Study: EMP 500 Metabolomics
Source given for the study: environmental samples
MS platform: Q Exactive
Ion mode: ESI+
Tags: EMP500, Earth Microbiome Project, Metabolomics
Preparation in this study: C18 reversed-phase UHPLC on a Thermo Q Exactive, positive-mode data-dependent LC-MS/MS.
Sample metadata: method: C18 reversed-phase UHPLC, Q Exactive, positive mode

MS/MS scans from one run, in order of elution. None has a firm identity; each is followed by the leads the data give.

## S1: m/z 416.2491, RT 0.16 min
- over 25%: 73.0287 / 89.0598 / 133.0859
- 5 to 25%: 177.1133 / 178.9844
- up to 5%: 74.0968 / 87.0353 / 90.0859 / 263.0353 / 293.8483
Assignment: Likely formula C17H34O10 ([M+NH4]+, ion C17H38NO10+). Class: Carboxylic acids and derivatives. (p = 0.89).
Peaks: 133.0859 C6H13O3+ | 89.0598 C4H9O2+ | 73.0287 C3H5O2+
Ranked candidates for C17H34O10 [M+NH4]+: O=COCCOCCOCCOCCOCCOCCOCCOCCO (in silico) (21%) | none of these (79%)

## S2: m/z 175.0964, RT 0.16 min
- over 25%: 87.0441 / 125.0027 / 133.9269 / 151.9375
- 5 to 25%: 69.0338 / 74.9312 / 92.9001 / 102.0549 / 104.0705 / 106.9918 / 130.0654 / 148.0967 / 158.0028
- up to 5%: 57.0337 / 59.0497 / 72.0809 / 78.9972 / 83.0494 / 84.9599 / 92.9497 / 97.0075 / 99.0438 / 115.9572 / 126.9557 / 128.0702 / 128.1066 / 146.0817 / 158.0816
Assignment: Likely formula C8H14O4 ([M+H]+, ion C8H15O4+). Much of the strong signal is not assigned to this ion.

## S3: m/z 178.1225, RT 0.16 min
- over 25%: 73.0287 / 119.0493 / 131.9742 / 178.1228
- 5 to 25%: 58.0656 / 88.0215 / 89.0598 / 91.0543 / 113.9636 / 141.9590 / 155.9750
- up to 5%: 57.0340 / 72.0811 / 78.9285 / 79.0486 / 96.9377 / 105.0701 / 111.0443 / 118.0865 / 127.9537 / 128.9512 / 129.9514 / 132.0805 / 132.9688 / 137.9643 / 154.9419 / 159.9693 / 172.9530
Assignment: Best ion formula, uncertain: C11H16NO+. Much of the strong signal is not assigned to this ion.

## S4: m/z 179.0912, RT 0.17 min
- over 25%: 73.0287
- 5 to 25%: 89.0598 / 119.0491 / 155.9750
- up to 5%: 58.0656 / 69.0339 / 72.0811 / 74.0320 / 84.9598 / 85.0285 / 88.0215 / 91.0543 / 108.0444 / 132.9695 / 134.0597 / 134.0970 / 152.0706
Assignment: Likely formula C7H14O5 ([M+H]+, ion C7H15O5+). This scan alone may not settle the call. (p = 0.77).
Peaks: 89.0598 C4H9O2+ | 73.0287 C3H5O2+
Ranked candidates for C7H14O5 [M+H]+: 2-ethoxyoxane-3,4,5-triol, CCOC1OCC(O)C(O)C1O (16%) | 5,6-dimethoxyoxane-3,4-diol, COC1OCC(O)C(O)C1OC (4%) | none of these (80%)

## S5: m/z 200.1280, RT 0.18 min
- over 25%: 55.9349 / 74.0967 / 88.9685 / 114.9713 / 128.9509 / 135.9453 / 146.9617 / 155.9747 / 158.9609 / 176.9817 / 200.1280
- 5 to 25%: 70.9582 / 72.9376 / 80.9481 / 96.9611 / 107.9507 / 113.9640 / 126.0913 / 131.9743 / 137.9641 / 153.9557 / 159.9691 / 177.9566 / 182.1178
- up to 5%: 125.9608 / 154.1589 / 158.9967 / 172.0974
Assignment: Best ion formula, uncertain: C10H18NO3+. This scan alone may not settle the call. Much of the strong signal is not assigned to this ion.

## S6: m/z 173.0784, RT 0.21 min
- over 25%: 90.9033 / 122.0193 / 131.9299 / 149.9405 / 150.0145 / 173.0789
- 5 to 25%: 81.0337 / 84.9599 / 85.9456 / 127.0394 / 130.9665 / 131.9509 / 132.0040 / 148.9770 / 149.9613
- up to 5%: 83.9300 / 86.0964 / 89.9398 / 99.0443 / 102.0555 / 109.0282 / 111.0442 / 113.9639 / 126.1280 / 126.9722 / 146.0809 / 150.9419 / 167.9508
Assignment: Best ion formula, uncertain: C6H14NaO4+. This scan alone may not settle the call. Much of the strong signal is not assigned to this ion.

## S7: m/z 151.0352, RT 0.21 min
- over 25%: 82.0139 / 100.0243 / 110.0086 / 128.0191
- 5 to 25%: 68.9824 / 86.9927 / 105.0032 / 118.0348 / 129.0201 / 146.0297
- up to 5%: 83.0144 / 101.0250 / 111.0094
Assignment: Likely magnesium adduct ion: MgC5H7N2O2+. (p = 0.79)

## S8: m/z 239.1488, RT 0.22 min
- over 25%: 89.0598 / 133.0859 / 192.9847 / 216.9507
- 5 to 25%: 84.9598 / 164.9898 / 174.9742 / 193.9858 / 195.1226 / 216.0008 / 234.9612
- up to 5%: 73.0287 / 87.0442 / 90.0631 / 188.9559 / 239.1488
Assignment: [M+H]+ of C10H22O6; probably pentaethylene glycol, OCCOCCOCCOCCOCCO or a near isomer. Much of the strong signal is not assigned to this ion.

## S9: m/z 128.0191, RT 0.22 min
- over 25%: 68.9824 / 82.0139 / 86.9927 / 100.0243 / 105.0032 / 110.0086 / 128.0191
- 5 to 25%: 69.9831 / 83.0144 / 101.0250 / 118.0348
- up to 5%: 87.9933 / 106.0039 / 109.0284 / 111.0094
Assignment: Likely magnesium adduct ion: MgC3H6NO3+. (p = 0.56)

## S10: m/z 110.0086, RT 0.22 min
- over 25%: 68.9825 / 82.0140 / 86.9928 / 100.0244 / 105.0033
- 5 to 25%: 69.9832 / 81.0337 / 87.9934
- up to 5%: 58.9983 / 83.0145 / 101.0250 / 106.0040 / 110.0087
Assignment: Likely magnesium adduct ion: MgC3H4NO2+. (p = 0.97)

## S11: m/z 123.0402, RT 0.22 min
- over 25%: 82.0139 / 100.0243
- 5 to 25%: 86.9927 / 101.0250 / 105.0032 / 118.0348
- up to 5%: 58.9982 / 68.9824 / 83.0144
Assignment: Likely magnesium adduct ion: MgC4H7N2O+. (p = 0.89)

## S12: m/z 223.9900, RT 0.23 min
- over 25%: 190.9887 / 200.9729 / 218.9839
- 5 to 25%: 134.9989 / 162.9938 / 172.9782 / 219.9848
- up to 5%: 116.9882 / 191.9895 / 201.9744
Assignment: Likely metal adduct ion. (p = 0.58)

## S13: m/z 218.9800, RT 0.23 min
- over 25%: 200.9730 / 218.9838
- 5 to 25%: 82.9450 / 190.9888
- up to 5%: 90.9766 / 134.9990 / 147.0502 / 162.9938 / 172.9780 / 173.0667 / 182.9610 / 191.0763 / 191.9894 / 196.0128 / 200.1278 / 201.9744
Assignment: Likely inorganic or metal-containing ion. This scan alone may not settle the call. (p = 0.78)

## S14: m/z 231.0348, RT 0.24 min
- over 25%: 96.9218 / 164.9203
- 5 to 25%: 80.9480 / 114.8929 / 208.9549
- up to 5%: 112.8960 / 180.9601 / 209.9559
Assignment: Likely inorganic or metal-containing ion. (p = 0.65)

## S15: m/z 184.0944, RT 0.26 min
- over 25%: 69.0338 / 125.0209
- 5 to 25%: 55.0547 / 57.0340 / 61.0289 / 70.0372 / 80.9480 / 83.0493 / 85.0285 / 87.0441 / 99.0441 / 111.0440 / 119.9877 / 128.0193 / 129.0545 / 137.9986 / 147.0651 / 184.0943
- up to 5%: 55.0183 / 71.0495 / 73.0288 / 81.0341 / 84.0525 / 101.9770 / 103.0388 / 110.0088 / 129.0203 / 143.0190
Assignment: Likely formula C7H15NO3 ([M+Na]+, ion C7H15NNaO3+). Another ion of the same compound would help confirm this. (p = 0.72).
Peaks: 184.0943 C7H15NNaO3+ (precursor) | 129.0545 C6H9O3+ | 125.0209 C4H6NaO3+ | 111.0440 C6H7O2+ | 103.0388 C4H7O3+ | 99.0441 C5H7O2+ | 87.0441 C4H7O2+ | 85.0285 C4H5O2+ | 83.0493 C5H7O+ | 81.0341 C5H5O+ | 71.0495 C4H7O+ | 69.0338 C4H5O+ | 61.0289 C2H5O2+ | 57.0340 C3H5O+ | 55.0547 C4H7+

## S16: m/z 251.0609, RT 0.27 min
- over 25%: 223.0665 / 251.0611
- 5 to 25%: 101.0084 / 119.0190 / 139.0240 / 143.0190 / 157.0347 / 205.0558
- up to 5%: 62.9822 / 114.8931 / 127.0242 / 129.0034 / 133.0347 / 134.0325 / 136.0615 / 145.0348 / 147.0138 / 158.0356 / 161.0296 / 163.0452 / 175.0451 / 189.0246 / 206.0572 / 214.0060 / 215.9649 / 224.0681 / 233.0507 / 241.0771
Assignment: Neutral losses: H2O to 233.0507, CO to 223.0665, CH2O2 to 205.0558, C5H8O4 to 119.0190.

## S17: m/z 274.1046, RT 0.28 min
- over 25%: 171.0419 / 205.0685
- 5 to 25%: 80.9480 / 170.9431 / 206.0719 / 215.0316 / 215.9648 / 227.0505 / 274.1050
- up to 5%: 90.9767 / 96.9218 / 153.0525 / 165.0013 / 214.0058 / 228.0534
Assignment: Best ion formula, uncertain: C13H17NNaO4+.

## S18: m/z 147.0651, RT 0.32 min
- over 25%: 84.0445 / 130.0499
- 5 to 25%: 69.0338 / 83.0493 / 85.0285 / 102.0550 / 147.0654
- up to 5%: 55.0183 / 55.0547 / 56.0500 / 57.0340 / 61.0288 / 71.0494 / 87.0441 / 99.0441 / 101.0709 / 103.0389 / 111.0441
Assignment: Ion formula C6H11O4+; adduct and structure open. Possibly formed in the source. Much of the strong signal is not assigned to this ion.

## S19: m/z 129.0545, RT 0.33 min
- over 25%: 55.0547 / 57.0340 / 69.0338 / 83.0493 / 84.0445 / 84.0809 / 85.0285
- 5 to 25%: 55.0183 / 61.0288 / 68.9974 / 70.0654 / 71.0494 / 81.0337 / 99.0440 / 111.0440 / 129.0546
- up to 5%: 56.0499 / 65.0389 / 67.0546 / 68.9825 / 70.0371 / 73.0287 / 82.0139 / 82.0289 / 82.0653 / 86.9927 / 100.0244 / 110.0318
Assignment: Neutral losses: H2O to 111.0440, CH2O2 to 83.0493, C2H4O2 to 69.0338, C2H2O3 to 55.0547. Fragments with one fitting formula: 85.0285 C4H5O2+, 84.0445 C4H6NO+, 83.0493 C5H7O+, 81.0337 C5H5O+, 71.0494 C4H7O+, 69.0338 C4H5O+, 61.0288 C2H5O2+, 57.0340 C3H5O+, 55.0547 C4H7+, 55.0183 C3H3O+. Often a marker: 84.0445 (glutamate or glutamine fragment); isomers are possible.
